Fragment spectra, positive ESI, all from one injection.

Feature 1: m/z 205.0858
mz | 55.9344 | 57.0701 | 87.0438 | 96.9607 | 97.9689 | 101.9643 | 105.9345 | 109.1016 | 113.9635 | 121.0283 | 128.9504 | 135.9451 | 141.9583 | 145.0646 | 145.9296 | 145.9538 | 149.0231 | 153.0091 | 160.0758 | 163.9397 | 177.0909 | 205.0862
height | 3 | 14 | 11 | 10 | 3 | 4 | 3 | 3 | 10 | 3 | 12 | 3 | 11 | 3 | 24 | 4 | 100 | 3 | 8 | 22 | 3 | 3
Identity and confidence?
Tentatively Monobutyl phthalate, CCCCOC(=O)c1ccccc1C(=O)O (C12H14O4, [M+H-H2O]+). Class: Benzene and substituted derivatives. Confidence 0.59. Retention time: 6.4 min.
Peak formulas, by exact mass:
- 57.0701 C4H9+ (loss of C8H4O3)
- 87.0438 C4H7O2+ (loss of C8H6O)
- 149.0231 C8H5O3+ (loss of C4H8)
- 205.0862 C12H13O3+ precursor
Structure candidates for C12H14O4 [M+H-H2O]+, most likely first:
- 0.59 Monobutyl phthalate, CCCCOC(=O)c1ccccc1C(=O)O
- 0.41 something else

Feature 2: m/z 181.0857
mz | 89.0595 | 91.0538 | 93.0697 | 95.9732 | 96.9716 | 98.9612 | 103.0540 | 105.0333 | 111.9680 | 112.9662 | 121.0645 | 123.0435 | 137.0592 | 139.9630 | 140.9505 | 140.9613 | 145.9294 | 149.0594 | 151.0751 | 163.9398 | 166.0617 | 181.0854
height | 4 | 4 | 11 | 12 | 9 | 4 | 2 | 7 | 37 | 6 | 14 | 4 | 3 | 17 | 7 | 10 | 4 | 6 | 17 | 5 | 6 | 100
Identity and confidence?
Ion C10H13O3+, likely [M+H]+ of C10H12O3; structure open. Retention time: 6.4 min.

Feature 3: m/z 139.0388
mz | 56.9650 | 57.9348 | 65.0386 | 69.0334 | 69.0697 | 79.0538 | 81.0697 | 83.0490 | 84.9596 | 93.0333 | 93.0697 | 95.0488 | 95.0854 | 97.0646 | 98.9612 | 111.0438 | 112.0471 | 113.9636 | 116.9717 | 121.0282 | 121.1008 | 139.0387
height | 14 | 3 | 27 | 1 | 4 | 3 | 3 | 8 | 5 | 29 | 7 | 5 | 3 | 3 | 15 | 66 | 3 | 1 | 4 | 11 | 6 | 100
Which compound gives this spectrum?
Tentatively 3,4-Dihydroxybenzaldehyde, O=Cc1ccc(O)c(O)c1 or a related isomer (C7H6O3, [M+H]+). Confidence 0.60. Retention time: 6.4 min.
Peak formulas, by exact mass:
- 65.0386 C5H5+ (loss of C2H2O3)
- 83.0490 C5H7O+ (loss of C2O2)
- 93.0333 C6H5O+ (loss of CH2O2)
- 95.0488 C6H7O+ (loss of CO2)
- 111.0438 C6H7O2+ (loss of CO)
- 121.0282 C7H5O2+ (loss of H2O)
- 139.0387 C7H7O3+ precursor
Structure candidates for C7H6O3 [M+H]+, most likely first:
- 0.30 3,4-Dihydroxybenzaldehyde, O=Cc1ccc(O)c(O)c1
- 0.06 2,3-Dihydroxybenzaldehyde, O=Cc1cccc(O)c1O
- 0.04 2,5-Dihydroxybenzaldehyde, O=Cc1cc(O)ccc1O
- 0.60 something else

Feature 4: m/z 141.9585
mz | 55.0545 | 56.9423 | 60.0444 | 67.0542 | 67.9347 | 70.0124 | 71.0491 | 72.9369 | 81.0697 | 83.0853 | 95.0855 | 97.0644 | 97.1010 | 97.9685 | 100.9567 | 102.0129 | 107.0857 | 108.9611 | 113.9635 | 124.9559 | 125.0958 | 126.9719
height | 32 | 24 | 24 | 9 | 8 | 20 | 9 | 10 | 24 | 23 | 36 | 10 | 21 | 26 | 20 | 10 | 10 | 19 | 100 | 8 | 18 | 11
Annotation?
Probably not a sample metabolite as such: iron adduct ion, FeC3H4NO2+. Confidence 0.97. Retention time: 6.4 min.

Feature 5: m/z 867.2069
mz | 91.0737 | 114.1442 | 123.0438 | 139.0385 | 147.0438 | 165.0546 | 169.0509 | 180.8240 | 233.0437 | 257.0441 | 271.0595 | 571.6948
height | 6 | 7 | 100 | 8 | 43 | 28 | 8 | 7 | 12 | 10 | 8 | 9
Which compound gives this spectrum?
By mass alone: 139.0385 C7H7O3+, 123.0438 C7H7O2+. No confident formula. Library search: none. Retention time: 6.4 min.

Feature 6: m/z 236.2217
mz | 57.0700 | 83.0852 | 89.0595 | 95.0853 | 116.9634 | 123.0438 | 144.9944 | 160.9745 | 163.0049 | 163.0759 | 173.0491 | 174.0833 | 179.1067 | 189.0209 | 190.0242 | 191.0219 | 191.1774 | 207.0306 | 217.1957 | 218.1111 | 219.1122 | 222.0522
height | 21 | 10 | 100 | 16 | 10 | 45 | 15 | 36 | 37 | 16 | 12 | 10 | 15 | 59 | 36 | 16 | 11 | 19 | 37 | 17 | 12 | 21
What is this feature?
Best ion formula, uncertain: C12H30NO3+. Some main peaks are unassigned, so the spectrum may be mixed. Retention time: 6.4 min.

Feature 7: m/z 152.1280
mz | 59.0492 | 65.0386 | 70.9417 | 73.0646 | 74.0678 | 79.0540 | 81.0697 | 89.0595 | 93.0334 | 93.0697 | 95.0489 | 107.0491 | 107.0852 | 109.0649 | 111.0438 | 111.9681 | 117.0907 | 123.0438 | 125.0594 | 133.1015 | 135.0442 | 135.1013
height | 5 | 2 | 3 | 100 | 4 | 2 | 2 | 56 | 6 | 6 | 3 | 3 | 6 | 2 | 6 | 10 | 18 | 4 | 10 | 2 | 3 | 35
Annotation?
Tentatively 2-(2-Ethoxyethoxy)ethanol, CCOCCOCCO (C6H14O3, [M+NH4]+). Class: Organooxygen compounds. Confidence 0.54. Retention time: 6.4 min.
Peak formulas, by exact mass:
- 59.0492 C3H7O+ (loss of C3H11NO2)
- 73.0646 C4H9O+ (loss of C2H9NO2)
- 89.0595 C4H9O2+ (loss of C2H9NO)
- 117.0907 C6H13O2+ (loss of H2O + NH3)
- 135.1013 C6H15O3+ (loss of NH3)
Structure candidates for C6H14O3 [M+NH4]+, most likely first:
- 0.54 2-(2-Ethoxyethoxy)ethanol, CCOCCOCCO
- 0.46 something else

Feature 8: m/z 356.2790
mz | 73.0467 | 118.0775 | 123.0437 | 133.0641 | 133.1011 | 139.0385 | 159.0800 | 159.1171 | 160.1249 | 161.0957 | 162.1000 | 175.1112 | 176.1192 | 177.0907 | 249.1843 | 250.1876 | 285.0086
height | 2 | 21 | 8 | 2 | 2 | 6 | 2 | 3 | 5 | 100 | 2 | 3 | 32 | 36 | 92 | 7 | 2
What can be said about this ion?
Tentatively 1,4-bis(2-tert-butylperoxypropan-2-yl)benzene, CC(C)(C)OOC(C)(C)c1ccc(C(C)(C)OOC(C)(C)C)cc1 (C20H34O4, [M+NH4]+). Confidence 0.57. Retention time: 6.5 min.
Peak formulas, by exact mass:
- 118.0775 C9H10+•
- 123.0437 C7H7O2+
- 139.0385 C7H7O3+
- 161.0957 C11H13O+ (loss of C9H25NO3)
- 176.1192 C12H16O+•
- 177.0907 C11H13O2+ (loss of C9H25NO2)
Structure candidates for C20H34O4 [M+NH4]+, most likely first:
- 0.57 1,4-bis(2-tert-butylperoxypropan-2-yl)benzene, CC(C)(C)OOC(C)(C)c1ccc(C(C)(C)OOC(C)(C)C)cc1
- 0.43 something else

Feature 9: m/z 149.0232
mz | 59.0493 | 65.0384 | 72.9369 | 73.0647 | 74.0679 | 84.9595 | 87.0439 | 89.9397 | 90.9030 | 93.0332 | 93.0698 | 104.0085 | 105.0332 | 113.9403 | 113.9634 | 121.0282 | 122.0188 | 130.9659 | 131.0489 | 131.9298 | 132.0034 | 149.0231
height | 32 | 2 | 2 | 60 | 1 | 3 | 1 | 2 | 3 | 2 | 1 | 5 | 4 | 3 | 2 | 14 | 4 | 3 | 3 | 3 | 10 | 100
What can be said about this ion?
Best ion formula, uncertain: C8H5O3+. May be an in-source fragment. Retention time: 6.4 min.

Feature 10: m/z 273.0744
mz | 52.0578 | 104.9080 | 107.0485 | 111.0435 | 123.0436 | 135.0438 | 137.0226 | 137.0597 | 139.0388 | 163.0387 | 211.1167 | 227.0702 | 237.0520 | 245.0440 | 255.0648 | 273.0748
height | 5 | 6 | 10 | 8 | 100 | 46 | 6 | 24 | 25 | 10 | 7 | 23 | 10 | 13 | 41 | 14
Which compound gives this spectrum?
Ion C15H13O5+, likely [M+H]+ of C15H12O5; structure open. Confidence 0.85. Retention time: 6.5 min.
Peak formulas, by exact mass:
- 107.0485 C7H7O+ (loss of C8H6O4)
- 111.0435 C6H7O2+ (loss of C9H6O3)
- 123.0436 C7H7O2+ (loss of C8H6O3)
- 135.0438 C8H7O2+ (loss of C7H6O3)
- 137.0226 C7H5O3+ (loss of C8H8O2)
- 137.0597 C8H9O2+ (loss of C7H4O3)
- 139.0388 C7H7O3+ (loss of C8H6O2)
- 163.0387 C9H7O3+ (loss of C6H6O2)
- 227.0702 C14H11O3+ (loss of CH2O2)
- 245.0440 C13H9O5+ (loss of C2H4)
- 255.0648 C15H11O4+ (loss of H2O)
- 273.0748 C15H13O5+ precursor

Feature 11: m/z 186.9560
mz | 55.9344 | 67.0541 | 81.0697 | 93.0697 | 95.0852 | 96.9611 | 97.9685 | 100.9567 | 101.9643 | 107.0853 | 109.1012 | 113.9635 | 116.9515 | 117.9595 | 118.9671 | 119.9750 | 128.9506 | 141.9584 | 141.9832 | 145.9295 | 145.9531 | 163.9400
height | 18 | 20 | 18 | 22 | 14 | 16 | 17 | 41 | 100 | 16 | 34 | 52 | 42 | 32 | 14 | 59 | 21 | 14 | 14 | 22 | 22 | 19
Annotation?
Likely inorganic or metal-containing ion. Confidence 0.80. Retention time: 6.5 min.

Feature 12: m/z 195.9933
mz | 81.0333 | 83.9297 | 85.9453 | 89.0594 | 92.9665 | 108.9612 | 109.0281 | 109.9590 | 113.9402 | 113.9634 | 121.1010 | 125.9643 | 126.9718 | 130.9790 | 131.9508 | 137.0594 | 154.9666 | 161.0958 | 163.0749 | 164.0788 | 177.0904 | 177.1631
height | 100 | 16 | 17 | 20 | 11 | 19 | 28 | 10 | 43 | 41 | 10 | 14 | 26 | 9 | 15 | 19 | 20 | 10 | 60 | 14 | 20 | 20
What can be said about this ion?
No confident formula. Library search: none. Retention time: 6.4 min.

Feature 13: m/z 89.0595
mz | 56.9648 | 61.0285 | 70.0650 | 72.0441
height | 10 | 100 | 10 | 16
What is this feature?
Tentatively Ethyl acetate, CCOC(C)=O or a related isomer (C4H8O2, [M+H]+). Confidence 0.51. Retention time: 6.6 min.
Peak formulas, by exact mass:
- 61.0285 C2H5O2+ (loss of C2H4)
Structure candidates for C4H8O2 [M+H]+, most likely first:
- 0.42 Ethyl acetate, CCOC(C)=O
- 0.58 something else

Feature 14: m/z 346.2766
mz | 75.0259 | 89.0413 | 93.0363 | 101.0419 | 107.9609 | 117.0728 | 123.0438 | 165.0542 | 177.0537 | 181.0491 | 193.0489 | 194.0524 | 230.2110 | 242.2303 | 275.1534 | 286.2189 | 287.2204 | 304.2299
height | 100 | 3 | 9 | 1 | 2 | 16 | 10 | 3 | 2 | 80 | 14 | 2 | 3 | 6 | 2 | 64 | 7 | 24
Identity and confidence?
Losses from the precursor: C3H6 to 304.2299. By mass alone: 123.0438 C7H7O2+. No confident formula. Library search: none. Retention time: 6.4 min.

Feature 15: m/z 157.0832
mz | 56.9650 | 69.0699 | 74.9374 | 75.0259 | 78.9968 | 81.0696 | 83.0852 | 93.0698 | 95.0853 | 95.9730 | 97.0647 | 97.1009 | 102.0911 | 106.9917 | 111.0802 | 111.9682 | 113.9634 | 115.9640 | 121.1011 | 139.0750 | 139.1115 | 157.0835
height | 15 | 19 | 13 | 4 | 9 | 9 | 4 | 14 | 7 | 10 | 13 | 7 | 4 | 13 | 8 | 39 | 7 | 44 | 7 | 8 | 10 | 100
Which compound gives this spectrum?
The ion is C6H14NaO3+. Another ion of the same compound would help confirm this. Some main peaks are unassigned, so the spectrum may be mixed. Retention time: 6.5 min.

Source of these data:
The study covers: Aspergillaceae sp., Meruliaceae sp.
Mass spectrometer: Q Exactive Plus
Extract: 50/50 methanol/water
Material: unwetted wood shavings
Title: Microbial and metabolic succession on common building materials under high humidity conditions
